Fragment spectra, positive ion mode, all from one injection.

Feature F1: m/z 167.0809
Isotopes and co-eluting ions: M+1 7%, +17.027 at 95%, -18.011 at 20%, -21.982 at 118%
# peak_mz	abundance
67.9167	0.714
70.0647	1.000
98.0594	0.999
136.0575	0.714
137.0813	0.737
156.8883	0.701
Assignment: Ion formula probably C8H11N2O2+. Much of the strong signal is not assigned to this ion. Retention 208 s. Energy setting: 35.

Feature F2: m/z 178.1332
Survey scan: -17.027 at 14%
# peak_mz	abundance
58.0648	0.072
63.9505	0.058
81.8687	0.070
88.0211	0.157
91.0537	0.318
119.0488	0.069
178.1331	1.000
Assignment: Tentatively Bethanidine, CN=C(NC)NCc1ccccc1 or a related isomer (C10H15N3, [M+H]+). Estimated probability 0.60. Retention 207 s. Energy setting: 35.
Possible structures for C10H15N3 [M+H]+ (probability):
- Bethanidine, CN=C(NC)NCc1ccccc1, p=0.42
- something else, p=0.58

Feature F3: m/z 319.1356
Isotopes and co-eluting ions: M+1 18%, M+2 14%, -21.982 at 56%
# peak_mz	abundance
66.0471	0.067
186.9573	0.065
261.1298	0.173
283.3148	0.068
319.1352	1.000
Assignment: Ion formula C12H24NaO8+; adduct and structure open. This scan alone may not settle the call. Retention 200 s. Energy setting: 35.

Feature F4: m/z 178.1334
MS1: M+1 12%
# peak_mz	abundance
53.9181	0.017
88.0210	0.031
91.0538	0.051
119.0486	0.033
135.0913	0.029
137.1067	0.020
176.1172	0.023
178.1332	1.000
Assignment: Ion formula C10H16N3+; adduct and structure open. Retention 203 s. Energy setting: 35.

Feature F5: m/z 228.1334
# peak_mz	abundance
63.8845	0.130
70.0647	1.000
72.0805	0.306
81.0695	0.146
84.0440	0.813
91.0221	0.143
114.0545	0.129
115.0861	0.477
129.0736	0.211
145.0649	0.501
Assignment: Ion formula probably C10H18N3O3+. Estimated probability 0.75. The spectrum may be mixed. Retention 209 s. Energy setting: 35.

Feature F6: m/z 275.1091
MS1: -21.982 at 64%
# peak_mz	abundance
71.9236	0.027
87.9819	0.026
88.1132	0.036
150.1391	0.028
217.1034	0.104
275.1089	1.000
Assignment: Ion formula probably C10H20NaO7+. This scan alone may not settle the call. Retention 199 s. Energy setting: 35.

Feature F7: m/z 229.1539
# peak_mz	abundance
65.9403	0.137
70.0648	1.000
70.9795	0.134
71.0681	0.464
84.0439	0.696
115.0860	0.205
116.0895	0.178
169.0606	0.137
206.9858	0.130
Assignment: Ion formula probably C11H21N2O3+. Class: Carboxylic acids and derivatives. This scan alone may not settle the call. Estimated probability 0.72. The spectrum may be mixed. Retention 205 s. Energy setting: 35.

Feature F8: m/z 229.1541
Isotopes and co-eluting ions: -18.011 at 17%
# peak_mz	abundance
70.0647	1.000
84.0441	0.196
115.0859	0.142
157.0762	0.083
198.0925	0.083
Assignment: Ion formula probably C11H21N2O3+. Estimated probability 0.52. Retention 203 s. Energy setting: 35.

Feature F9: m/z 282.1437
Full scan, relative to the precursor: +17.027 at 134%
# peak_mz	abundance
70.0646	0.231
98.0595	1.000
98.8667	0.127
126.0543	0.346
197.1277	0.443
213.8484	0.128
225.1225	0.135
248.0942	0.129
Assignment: Ion formula probably C13H20N3O4+. Estimated probability 0.71. Retention 201 s. Energy setting: 35.

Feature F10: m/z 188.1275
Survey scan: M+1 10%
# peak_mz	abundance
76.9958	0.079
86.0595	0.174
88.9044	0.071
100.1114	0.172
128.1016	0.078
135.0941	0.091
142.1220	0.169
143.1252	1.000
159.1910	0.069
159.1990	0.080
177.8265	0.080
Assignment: Ion formula probably C9H18NO3+. Much of the strong signal is not assigned to this ion. Retention 204 s. Energy setting: 35.

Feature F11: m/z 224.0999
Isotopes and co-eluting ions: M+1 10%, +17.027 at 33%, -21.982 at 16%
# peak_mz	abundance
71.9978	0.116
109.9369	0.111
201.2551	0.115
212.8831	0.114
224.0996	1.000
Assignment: Ion formula C8H15N3NaO3+; adduct and structure open. This ion alone may not settle the call. Retention 199 s. Energy setting: 35.

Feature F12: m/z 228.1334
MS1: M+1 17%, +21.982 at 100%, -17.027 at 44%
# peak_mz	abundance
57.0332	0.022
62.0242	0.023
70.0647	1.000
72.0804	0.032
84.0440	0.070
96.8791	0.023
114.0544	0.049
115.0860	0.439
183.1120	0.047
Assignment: Tentatively 1-[2-(propanoylamino)acetyl]pyrrolidine-2-carboxamide, CCC(=O)NCC(=O)N1CCCC1C(N)=O or a related isomer (C10H17N3O3, [M+H]+). Class: Carboxylic acids and derivatives. Estimated probability 0.51. Retention 207 s. Energy setting: 35.
Possible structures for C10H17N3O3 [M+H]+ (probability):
- 1-[2-(propanoylamino)acetyl]pyrrolidine-2-carboxamide, CCC(=O)NCC(=O)N1CCCC1C(N)=O, p=0.51
- something else, p=0.49

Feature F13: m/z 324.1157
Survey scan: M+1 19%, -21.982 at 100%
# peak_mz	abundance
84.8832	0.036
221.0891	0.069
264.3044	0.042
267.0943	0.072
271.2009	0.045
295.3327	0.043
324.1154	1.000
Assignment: Tentatively Glypromate, NCC(=O)N1CCCC1C(=O)NC(CCC(=O)O)C(=O)O or a related isomer (C12H19N3O6, [M+Na]+). Retention 208 s. Energy setting: 35.

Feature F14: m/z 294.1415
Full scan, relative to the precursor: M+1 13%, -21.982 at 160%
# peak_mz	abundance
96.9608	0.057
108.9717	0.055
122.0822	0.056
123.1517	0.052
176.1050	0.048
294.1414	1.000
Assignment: Ion formula C12H21N3NaO4+; adduct and structure open. This ion alone may not settle the call. Retention 210 s. Energy setting: 35.

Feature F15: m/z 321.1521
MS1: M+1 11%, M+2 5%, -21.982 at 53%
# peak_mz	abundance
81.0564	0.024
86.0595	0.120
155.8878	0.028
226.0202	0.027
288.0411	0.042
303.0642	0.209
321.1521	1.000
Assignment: Ion formula C13H22N4NaO4+; adduct and structure open. This ion alone may not settle the call. Retention 209 s. Energy setting: 35.

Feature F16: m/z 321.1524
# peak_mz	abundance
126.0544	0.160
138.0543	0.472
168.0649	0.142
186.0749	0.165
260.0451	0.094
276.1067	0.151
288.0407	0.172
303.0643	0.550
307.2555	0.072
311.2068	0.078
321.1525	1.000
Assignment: C13H22N4NaO4+; most likely C13H22N4O4 as [M+Na]+. No structure assigned. Class: Carboxylic acids and derivatives. This ion alone may not settle the call. Estimated probability 0.85. The spectrum may be mixed. Retention 202 s. Energy setting: 35.

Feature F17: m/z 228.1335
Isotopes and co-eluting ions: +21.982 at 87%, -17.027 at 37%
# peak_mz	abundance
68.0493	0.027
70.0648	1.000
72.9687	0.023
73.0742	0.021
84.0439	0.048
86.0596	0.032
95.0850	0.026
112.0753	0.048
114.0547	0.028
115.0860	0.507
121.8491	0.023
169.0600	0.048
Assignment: Tentatively 1-[2-(propanoylamino)acetyl]pyrrolidine-2-carboxamide, CCC(=O)NCC(=O)N1CCCC1C(N)=O or a related isomer (C10H17N3O3, [M+H]+). Class: Carboxylic acids and derivatives. Estimated probability 0.51. Retention 204 s. Energy setting: 35.
Possible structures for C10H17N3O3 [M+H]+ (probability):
- 1-[2-(propanoylamino)acetyl]pyrrolidine-2-carboxamide, CCC(=O)NCC(=O)N1CCCC1C(N)=O, p=0.51
- something else, p=0.49

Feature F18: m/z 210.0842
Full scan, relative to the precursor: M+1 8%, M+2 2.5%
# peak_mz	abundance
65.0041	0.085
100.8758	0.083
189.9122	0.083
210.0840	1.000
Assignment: Ion formula probably C7H13N3NaO3+. This ion alone may not settle the call. Retention 207 s. Energy setting: 35.

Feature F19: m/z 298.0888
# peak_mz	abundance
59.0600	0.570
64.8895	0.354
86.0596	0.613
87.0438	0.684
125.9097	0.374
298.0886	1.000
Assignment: Ion formula C11H17NNaO7+; adduct and structure open. This scan alone may not settle the call. The spectrum may be mixed. Retention 205 s. Energy setting: 35.

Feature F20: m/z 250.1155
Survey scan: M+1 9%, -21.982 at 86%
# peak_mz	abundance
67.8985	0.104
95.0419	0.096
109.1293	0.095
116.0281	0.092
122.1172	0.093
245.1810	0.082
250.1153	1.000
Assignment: Ion formula C10H17N3NaO3+; adduct and structure open. This ion alone may not settle the call. Retention 207 s. Energy setting: 35.

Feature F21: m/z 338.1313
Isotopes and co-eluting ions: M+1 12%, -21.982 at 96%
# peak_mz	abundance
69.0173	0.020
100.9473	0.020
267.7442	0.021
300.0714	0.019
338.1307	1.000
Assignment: Ion formula C13H21N3NaO6+; adduct and structure open. This ion alone may not settle the call. Retention 200 s. Energy setting: 35.

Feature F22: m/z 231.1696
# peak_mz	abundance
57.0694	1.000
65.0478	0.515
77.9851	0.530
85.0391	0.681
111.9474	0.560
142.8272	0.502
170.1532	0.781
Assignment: Ion formula probably C11H23N2O3+. Estimated probability 0.68. Retention 208 s. Energy setting: 35.

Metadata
Species: Homo sapiens
Instrument: Obitrap ID-X Tribrid
Clinical group: deceased body donor
Material: tibial bone
Decomposition stage: Skeletonised
Time: 790 days post-mortem
Method: HILIC, positive ESI, metabolomics
Study: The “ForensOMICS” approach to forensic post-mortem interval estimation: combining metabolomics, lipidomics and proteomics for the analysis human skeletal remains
